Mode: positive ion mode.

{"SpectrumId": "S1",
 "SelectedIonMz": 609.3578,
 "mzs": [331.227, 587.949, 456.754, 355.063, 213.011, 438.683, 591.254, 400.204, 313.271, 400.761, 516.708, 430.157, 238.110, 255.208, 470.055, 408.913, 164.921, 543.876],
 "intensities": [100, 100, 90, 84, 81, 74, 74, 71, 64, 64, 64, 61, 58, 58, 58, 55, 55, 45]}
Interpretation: Best ion formula, uncertain: C33H53O10+. A better scan would help confirm this. Some main peaks are unassigned, so the spectrum may be mixed. It comes off at 7.9 min. CE 15.

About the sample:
Instrument: Waters SYNAPT G2-S
